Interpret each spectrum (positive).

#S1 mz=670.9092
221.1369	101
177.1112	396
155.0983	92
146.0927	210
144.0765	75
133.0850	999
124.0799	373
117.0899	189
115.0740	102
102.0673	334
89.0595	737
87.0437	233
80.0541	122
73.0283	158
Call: Fragments with one fitting formula: 89.0595 C4H9O2+, 87.0437 C4H7O2+, 73.0283 C3H5O2+. Possible markers: 89.0595 (polyethylene glycol unit). Observed at 468 s.

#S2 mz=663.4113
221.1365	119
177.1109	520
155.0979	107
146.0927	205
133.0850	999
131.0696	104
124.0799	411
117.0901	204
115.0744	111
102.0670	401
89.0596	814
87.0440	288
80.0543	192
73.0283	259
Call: Fragments with one fitting formula: 89.0596 C4H9O2+, 87.0440 C4H7O2+, 73.0283 C3H5O2+. Possible markers: 89.0596 (polyethylene glycol unit). Observed at 468 s.

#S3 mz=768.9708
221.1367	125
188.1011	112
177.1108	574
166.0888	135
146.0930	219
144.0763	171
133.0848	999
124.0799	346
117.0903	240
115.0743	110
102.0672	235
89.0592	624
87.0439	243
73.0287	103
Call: Fragments with one fitting formula: 89.0592 C4H9O2+, 87.0439 C4H7O2+, 73.0287 C3H5O2+. Possible markers: 89.0592 (polyethylene glycol unit). Observed at 469 s.

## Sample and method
Sample origin: Homo sapiens
Acquired on: maXis
Material: feces (swab extract)
Extract: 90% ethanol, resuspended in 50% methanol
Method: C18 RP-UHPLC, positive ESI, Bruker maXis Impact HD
Project: feeding study
